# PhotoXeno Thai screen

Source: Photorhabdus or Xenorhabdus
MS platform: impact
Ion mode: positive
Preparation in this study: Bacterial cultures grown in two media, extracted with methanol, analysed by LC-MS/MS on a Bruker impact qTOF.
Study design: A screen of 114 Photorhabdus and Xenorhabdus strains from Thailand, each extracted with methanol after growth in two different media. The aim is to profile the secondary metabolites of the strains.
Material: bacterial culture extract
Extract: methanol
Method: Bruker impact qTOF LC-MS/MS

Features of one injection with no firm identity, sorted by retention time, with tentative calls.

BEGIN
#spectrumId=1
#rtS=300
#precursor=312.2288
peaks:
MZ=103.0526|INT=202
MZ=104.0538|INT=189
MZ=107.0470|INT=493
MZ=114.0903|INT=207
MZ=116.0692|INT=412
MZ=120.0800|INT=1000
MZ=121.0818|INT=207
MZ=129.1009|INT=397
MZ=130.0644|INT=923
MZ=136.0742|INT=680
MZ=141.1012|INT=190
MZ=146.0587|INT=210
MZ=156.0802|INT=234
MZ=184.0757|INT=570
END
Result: Small ions: 116.0692 C5H10NO2+.

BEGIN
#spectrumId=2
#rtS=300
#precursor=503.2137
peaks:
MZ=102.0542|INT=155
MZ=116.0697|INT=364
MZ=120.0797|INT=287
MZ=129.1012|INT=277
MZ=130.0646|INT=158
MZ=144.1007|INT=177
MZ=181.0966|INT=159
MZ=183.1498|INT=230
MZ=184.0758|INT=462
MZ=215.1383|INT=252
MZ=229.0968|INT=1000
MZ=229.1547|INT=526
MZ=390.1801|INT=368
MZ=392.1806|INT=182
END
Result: Small ions: 116.0697 C5H10NO2+, 102.0542 C4H8NO2+.

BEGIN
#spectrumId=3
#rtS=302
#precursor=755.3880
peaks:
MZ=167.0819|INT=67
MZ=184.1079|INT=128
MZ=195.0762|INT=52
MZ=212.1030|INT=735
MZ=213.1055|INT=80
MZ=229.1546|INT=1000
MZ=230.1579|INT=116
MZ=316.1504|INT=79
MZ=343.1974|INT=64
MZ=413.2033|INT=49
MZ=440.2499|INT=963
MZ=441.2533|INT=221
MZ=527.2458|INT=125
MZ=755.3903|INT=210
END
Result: C33H55N8O12+; most likely C33H54N8O12 as [M+H]+. No structure assigned.
Peak formulas, by exact mass: 755.3903 precursor | 212.1030 C9H14N3O3+ | 195.0762 C9H11N2O3+ | 184.1079 C8H14N3O2+ | 167.0819 C8H11N2O2+

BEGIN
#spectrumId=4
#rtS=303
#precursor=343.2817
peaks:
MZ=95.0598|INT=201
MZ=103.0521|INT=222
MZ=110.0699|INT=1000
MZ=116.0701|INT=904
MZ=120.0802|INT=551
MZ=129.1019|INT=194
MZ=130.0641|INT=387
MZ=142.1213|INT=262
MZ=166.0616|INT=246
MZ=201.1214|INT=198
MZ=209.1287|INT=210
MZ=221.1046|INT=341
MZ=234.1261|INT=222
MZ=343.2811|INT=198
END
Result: Tentative composition C16H35N6O2+. This scan alone may not settle the call.
Peak formulas, by exact mass: 343.2811 precursor | 166.0616 C7H8N3O2+ | 142.1213 C8H16NO+ | 130.0641 C9H8N+ | 129.1019 C6H13N2O+ | 116.0701 C5H10NO2+ | 110.0699 C5H8N3+ | 103.0521 C8H7+ | 95.0598 C5H7N2+

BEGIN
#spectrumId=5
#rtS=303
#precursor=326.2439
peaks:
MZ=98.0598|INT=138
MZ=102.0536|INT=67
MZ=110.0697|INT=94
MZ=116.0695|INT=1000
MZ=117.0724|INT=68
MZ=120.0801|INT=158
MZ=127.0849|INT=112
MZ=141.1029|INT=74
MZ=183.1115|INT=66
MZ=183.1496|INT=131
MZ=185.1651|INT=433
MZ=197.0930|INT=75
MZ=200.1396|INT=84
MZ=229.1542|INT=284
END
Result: Small ions: 116.0695 C5H10NO2+, 102.0536 C4H8NO2+.

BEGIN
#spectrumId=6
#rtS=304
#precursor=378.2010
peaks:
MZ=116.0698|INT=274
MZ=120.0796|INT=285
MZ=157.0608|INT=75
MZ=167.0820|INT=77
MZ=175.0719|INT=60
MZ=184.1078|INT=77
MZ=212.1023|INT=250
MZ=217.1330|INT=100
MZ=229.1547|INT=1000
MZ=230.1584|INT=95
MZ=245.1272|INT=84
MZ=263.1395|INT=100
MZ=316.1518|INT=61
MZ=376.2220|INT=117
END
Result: Tentative composition C19H28N3O5+. This scan alone may not settle the call.
Peak formulas, by exact mass: 316.1518 C18H22NO4+ | 263.1395 C14H19N2O3+ | 245.1272 C14H17N2O2+ | 217.1330 C13H17N2O+ | 212.1023 C9H14N3O3+ | 184.1078 C8H14N3O2+ | 175.0719 C6H11N2O4+ | 167.0820 C8H11N2O2+ | 157.0608 C6H9N2O3+ | 116.0698 C5H10NO2+

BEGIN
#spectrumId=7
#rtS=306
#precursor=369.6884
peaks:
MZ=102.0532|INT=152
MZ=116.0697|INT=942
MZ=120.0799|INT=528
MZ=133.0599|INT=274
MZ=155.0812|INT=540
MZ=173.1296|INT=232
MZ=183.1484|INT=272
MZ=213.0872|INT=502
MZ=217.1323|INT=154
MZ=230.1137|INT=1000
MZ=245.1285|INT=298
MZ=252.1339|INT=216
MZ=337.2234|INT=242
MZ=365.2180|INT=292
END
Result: Small ions: 116.0697 C5H10NO2+, 102.0532 C4H8NO2+.

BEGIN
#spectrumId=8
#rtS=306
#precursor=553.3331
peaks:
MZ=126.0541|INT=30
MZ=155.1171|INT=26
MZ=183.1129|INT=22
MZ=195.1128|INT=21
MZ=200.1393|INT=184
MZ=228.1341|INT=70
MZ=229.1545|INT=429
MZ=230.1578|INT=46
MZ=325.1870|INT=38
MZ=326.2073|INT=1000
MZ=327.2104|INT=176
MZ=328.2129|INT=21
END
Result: [M+H]+ of C26H44N6O7; a weak lead is CCC(C)C(NC(=O)C(N)CC(N)=O)C(=O)N1CCCC1C(=O)N1CCCC1C(=O)NC(CC(C)C)C(=O)O or something close to it. Likely class: Polypeptides. This scan alone may not settle the call.
Candidates for C26H44N6O7 [M+H]+, with the chance of each: CCC(C)C(NC(=O)C(N)CC(N)=O)C(=O)N1CCCC1C(=O)N1CCCC1C(=O)NC(CC(C)C)C(=O)O (0.30) | CCC(C)C(NC(=O)C1CCCN1C(=O)C1CCCN1C(=O)C(NC(=O)C(N)CC(N)=O)C(C)CC)C(=O)O (in silico) (0.09) | other (0.61)
Peak formulas, by exact mass: 229.1545 C11H21N2O3+ | 228.1341 C10H18N3O3+ | 200.1393 C9H18N3O2+

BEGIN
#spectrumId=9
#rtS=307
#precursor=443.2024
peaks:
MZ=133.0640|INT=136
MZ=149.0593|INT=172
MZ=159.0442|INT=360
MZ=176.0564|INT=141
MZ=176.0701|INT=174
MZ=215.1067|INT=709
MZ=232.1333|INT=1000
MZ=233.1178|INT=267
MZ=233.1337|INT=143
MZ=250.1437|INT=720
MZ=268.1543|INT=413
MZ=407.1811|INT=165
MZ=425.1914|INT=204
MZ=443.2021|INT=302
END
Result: [M+H]+ of C20H30N2O9, probably Amicoumacin B, CC(C)CC(NC(=O)C(O)C(O)C(N)CC(=O)O)C(O)Cc1cccc(O)c1C(=O)O.
Candidates for C20H30N2O9 [M+H]+, with the chance of each: Amicoumacin B, CC(C)CC(NC(=O)C(O)C(O)C(N)CC(=O)O)C(O)Cc1cccc(O)c1C(=O)O (0.74) | other (0.26)
Peak formulas, by exact mass: 443.2021 precursor | 425.1914 C20H29N2O8+ | 407.1811 C20H27N2O7+ | 268.1543 C14H22NO4+ | 250.1437 C14H20NO3+ | 233.1178 C14H17O3+ | 232.1333 C14H18NO2+ | 215.1067 C14H15O2+ | 176.0701 C10H10NO2+ | 159.0442 C10H7O2+ | 149.0593 C9H9O2+ | 133.0640 C9H9O+

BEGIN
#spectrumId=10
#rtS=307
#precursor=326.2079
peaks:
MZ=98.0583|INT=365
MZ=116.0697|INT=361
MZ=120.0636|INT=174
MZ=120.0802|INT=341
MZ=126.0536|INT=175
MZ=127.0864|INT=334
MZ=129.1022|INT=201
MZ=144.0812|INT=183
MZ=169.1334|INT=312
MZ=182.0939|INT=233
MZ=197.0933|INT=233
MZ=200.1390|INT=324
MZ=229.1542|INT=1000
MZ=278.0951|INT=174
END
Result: Tentative composition C16H28N3O4+. This scan alone may not settle the call.
Peak formulas, by exact mass: 229.1542 C11H21N2O3+ | 200.1390 C9H18N3O2+ | 182.0939 C13H12N+ | 169.1334 C9H17N2O+ | 144.0812 C10H10N+ | 129.1022 C6H13N2O+ | 127.0864 C6H11N2O+ | 126.0536 C6H8NO2+ | 120.0636 C4H10NO3+ | 116.0697 C5H10NO2+ | 98.0583 C5H8NO+

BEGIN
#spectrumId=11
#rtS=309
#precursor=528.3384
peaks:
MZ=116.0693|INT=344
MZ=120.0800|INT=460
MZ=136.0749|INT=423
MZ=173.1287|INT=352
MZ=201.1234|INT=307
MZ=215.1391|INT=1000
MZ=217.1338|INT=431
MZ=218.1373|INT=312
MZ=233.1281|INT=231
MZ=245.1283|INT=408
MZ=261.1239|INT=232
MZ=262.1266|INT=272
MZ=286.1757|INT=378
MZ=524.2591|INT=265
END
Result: C25H46N5O7+; most likely C25H45N5O7 as [M+H]+. No structure assigned.
Peak formulas, by exact mass: 233.1281 C13H17N2O2+ | 217.1338 C13H17N2O+ | 215.1391 C10H19N2O3+ | 201.1234 C9H17N2O3+ | 173.1287 C8H17N2O2+ | 136.0749 C8H10NO+ | 116.0693 C5H10NO2+

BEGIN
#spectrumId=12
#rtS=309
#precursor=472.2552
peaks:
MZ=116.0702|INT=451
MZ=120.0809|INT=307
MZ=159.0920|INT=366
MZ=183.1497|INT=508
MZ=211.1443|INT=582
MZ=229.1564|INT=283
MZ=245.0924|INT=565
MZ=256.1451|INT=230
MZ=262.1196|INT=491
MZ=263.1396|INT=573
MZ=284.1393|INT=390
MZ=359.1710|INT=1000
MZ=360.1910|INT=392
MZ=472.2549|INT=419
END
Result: C24H34N5O5+; most likely C24H33N5O5 as [M+H]+. No structure assigned. This scan alone may not settle the call.
Peak formulas, by exact mass: 472.2549 precursor | 360.1910 C19H26N3O4+ | 256.1451 C15H18N3O+ | 229.1564 C16H21O+ | 211.1443 C11H19N2O2+ | 183.1497 C10H19N2O+ | 159.0920 C10H11N2+ | 116.0702 C5H10NO2+

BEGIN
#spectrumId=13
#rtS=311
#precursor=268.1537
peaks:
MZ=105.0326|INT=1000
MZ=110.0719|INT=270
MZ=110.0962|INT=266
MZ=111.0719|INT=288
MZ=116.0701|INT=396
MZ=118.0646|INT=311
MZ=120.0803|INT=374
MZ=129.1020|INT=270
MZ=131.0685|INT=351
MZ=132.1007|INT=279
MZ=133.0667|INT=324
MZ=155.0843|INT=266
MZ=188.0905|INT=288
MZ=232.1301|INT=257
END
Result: C14H22NO4+; most likely C14H21NO4 as [M+H]+. No structure assigned. This scan alone may not settle the call.
Peak formulas, by exact mass: 232.1301 C14H18NO2+ | 188.0905 C8H14NO4+ | 155.0843 C12H11+ | 132.1007 C6H14NO2+ | 131.0685 C6H11O3+ | 118.0646 C8H8N+ | 116.0701 C5H10NO2+ | 110.0962 C7H12N+ | 105.0326 C7H5O+

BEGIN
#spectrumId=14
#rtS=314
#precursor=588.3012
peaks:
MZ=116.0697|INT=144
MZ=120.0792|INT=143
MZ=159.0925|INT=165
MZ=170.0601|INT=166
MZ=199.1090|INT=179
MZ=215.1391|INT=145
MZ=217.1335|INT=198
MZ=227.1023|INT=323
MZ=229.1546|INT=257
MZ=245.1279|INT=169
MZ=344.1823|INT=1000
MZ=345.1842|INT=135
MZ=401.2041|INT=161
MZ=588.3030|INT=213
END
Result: C29H42N5O8+; most likely C29H41N5O8 as [M+H]+. No structure assigned. Likely class: Polypeptides. This scan alone may not settle the call.
Candidates for C29H41N5O8 [M+H]+, with the chance of each: CC(C)C(NC(=O)C(CCC(=O)O)NC(=O)C1CCCN1C(=O)C(Cc1ccccc1)NC(=O)C1CCCN1)C(=O)O (in silico) (0.16) | other (0.84)
Peak formulas, by exact mass: 588.3030 precursor | 245.1279 C14H17N2O2+ | 227.1023 C10H15N2O4+ | 217.1335 C13H17N2O+ | 215.1391 C10H19N2O3+ | 170.0601 C11H8NO+ | 159.0925 C10H11N2+ | 116.0697 C5H10NO2+

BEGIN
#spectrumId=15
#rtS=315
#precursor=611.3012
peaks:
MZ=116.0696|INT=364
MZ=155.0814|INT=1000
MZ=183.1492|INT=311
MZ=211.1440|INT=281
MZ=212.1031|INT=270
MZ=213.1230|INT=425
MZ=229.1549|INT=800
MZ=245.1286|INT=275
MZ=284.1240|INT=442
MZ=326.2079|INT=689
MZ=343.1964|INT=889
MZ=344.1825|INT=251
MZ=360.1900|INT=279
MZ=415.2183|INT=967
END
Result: Small ions: 116.0696 C5H10NO2+.

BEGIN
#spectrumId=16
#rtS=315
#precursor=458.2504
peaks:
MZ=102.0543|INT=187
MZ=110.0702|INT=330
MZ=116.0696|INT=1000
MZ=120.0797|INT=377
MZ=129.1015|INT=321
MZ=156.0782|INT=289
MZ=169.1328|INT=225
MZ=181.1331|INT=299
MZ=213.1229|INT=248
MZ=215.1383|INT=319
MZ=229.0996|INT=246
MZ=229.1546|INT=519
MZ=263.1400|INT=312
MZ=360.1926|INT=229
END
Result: Tentative composition C22H32N7O4+. This scan alone may not settle the call.
Peak formulas, by exact mass: 229.1546 C11H21N2O3+ | 215.1383 C10H19N2O3+ | 213.1229 C10H17N2O3+ | 181.1331 C10H17N2O+ | 169.1328 C9H17N2O+ | 156.0782 C11H10N+ | 129.1015 C6H13N2O+ | 116.0696 C5H10NO2+ | 110.0702 C5H8N3+ | 102.0543 C4H8NO2+

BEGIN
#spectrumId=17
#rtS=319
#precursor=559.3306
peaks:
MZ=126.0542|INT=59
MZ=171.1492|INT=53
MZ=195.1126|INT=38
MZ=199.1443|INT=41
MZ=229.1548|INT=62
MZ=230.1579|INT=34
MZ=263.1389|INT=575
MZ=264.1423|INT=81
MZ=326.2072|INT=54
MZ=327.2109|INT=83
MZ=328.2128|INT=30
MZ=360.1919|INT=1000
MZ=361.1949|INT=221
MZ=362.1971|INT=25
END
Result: [M+H]+ of C29H43N5O6; a weak lead is CC(C)C(N)C(=O)NC(C(=O)N1CCCC1C(=O)N1CCCC1C(=O)NC(Cc1ccccc1)C(=O)O)C(C)C or something close to it. The selected precursor is its M+1 isotope peak.

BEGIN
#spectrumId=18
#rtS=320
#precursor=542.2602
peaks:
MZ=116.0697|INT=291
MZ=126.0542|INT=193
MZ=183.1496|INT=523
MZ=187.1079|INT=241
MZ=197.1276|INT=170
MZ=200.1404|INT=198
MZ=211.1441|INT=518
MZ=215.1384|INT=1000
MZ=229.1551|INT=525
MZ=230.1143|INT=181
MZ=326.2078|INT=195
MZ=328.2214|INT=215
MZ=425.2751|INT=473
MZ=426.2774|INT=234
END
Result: Small ions: 116.0697 C5H10NO2+.

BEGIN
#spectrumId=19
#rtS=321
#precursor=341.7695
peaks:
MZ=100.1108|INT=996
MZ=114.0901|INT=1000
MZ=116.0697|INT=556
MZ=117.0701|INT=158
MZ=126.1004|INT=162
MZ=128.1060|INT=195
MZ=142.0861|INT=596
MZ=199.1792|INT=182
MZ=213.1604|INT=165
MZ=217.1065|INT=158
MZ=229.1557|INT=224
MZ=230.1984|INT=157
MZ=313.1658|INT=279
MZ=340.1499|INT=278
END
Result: Small ions: 116.0697 C5H10NO2+, 100.1108 C6H14N+.

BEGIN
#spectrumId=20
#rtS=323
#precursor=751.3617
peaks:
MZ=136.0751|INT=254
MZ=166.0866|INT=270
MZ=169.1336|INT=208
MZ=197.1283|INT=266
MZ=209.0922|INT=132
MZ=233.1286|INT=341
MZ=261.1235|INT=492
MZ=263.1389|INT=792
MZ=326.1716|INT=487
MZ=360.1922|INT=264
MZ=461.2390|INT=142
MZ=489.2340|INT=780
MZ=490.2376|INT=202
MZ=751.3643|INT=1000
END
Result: Likely CC(C)C(NC(=O)C1CCCN1C(=O)C(N)Cc1ccc(O)cc1)C(=O)NC(CCC(=O)O)C(=O)N1CCCC1C(=O)NC(Cc1ccccc1)C(=O)O or a close isomer (C38H50N6O10, [M+H]+). Likely class: Carboxylic acids and derivatives.
Candidates for C38H50N6O10 [M+H]+, with the chance of each: CC(C)C(NC(=O)C1CCCN1C(=O)C(N)Cc1ccc(O)cc1)C(=O)NC(CCC(=O)O)C(=O)N1CCCC1C(=O)NC(Cc1ccccc1)C(=O)O (0.77) | other (0.23)
Peak formulas, by exact mass: 751.3643 precursor | 209.0922 C10H13N2O3+ | 197.1283 C10H17N2O2+ | 169.1336 C9H17N2O+ | 166.0866 C9H12NO2+ | 136.0751 C8H10NO+

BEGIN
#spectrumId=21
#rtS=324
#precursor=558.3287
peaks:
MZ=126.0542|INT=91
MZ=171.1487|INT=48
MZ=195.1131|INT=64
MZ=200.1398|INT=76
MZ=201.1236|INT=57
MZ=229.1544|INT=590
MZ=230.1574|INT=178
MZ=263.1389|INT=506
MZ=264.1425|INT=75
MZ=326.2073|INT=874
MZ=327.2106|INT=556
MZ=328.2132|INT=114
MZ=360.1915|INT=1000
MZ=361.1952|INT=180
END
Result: Likely CC(C)C(N)C(=O)NC(C(=O)N1CCCC1C(=O)N1CCCC1C(=O)NC(Cc1ccccc1)C(=O)O)C(C)C or a close isomer (C29H43N5O6, [M+H]+). This scan alone may not settle the call.
Candidates for C29H43N5O6 [M+H]+, with the chance of each: CC(C)C(N)C(=O)NC(C(=O)N1CCCC1C(=O)N1CCCC1C(=O)NC(Cc1ccccc1)C(=O)O)C(C)C (0.73) | other (0.27)
Peak formulas, by exact mass: 360.1915 C19H26N3O4+ | 229.1544 C11H21N2O3+ | 201.1236 C9H17N2O3+ | 195.1131 C10H15N2O2+ | 171.1487 C9H19N2O+ | 126.0542 C6H8NO2+

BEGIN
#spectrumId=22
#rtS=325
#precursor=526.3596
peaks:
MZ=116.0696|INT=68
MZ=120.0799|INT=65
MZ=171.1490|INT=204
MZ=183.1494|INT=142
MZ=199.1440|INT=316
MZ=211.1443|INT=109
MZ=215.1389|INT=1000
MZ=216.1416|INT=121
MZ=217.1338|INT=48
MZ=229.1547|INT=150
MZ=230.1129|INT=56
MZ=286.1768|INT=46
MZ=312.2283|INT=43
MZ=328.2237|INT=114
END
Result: C26H48N5O6+; most likely C26H47N5O6 as [M+H]+. No structure assigned.
Peak formulas, by exact mass: 328.2237 C16H30N3O4+ | 312.2283 C16H30N3O3+ | 230.1129 C9H16N3O4+ | 217.1338 C13H17N2O+ | 215.1389 C10H19N2O3+ | 211.1443 C11H19N2O2+ | 199.1440 C10H19N2O2+ | 183.1494 C10H19N2O+ | 171.1490 C9H19N2O+ | 116.0696 C5H10NO2+

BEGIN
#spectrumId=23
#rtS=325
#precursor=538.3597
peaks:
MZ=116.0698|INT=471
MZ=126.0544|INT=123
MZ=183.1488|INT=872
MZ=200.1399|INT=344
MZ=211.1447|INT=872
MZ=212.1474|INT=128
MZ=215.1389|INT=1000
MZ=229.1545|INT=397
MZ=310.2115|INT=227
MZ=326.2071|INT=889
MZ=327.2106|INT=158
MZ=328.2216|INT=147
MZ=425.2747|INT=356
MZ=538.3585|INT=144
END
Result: Small ions: 116.0698 C5H10NO2+.

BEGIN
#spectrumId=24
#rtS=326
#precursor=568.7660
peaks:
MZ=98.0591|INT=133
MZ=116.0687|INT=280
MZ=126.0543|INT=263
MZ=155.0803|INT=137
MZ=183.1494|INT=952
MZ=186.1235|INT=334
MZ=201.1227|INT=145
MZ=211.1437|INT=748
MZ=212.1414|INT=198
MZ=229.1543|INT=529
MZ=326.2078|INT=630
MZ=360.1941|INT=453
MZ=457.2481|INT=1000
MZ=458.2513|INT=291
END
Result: Small ions: 116.0687 C5H10NO2+.

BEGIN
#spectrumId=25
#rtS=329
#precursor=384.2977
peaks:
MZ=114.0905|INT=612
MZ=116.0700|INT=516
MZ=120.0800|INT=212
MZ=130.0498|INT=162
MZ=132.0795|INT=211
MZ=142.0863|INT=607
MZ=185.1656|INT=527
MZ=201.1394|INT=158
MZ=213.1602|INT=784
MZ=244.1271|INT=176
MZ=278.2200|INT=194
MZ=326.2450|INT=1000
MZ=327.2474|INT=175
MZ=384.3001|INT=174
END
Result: Small ions: 116.0700 C5H10NO2+. Tentative formulas, best first: C24H38N3O+ (63% of fragment height).

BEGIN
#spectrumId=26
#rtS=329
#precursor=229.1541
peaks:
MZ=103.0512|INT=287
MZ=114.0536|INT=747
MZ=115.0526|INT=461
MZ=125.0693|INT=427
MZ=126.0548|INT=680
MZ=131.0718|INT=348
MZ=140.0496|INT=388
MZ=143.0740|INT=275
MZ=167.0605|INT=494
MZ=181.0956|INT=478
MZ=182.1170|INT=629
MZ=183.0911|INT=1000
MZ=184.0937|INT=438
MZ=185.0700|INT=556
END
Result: Tentative composition C11H21N2O3+. Possibly formed in the source.
Peak formulas, by exact mass: 182.1170 C10H16NO2+ | 181.0956 C9H13N2O2+ | 126.0548 C6H8NO2+ | 125.0693 C6H9N2O+ | 115.0526 C9H7+ | 114.0536 C5H8NO2+ | 103.0512 C3H7N2O2+

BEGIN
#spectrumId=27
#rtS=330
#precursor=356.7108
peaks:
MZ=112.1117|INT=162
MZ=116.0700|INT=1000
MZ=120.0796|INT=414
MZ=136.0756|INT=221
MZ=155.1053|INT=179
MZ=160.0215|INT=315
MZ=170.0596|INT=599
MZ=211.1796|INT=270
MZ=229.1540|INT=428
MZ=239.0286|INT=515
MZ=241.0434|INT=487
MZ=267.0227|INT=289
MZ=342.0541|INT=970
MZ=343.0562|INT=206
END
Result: Small ions: 116.0700 C5H10NO2+, 112.1117 C7H14N+.

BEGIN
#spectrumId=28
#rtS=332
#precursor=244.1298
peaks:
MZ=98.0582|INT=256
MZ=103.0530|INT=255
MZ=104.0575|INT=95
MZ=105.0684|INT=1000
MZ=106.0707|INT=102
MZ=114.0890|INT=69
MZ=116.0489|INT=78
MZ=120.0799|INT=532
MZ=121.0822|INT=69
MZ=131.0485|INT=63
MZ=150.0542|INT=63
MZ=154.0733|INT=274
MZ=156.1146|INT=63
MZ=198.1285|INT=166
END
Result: Tentative composition C15H18NO2+. This scan alone may not settle the call.
Peak formulas, by exact mass: 198.1285 C14H16N+ | 150.0542 C8H8NO2+ | 131.0485 C9H7O+ | 116.0489 C8H6N+ | 114.0890 C6H12NO+ | 105.0684 C8H9+ | 103.0530 C8H7+ | 98.0582 C5H8NO+

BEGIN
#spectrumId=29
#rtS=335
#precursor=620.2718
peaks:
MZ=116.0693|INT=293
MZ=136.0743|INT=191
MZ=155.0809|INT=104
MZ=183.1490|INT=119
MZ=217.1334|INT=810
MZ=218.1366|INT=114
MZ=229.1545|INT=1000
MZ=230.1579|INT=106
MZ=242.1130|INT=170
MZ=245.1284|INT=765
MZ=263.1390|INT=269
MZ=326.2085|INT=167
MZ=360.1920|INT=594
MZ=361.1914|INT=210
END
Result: C29H42N5O8S+; most likely C29H41N5O8S as [M+H]+. No structure assigned. Likely class: Polypeptides.
Candidates for C29H41N5O8S [M+H]+, with the chance of each: CSCCC(NC(=O)C(N)CCC(=O)O)C(=O)N1CCCC1C(=O)NC(Cc1ccccc1)C(=O)N1CCCC1C(=O)O (in silico) (0.21) | other (0.79)
Peak formulas, by exact mass: 229.1545 C11H21N2O3+ | 183.1490 C10H19N2O+ | 155.0809 C7H11N2O2+ | 136.0743 C8H10NO+ | 116.0693 C5H10NO2+
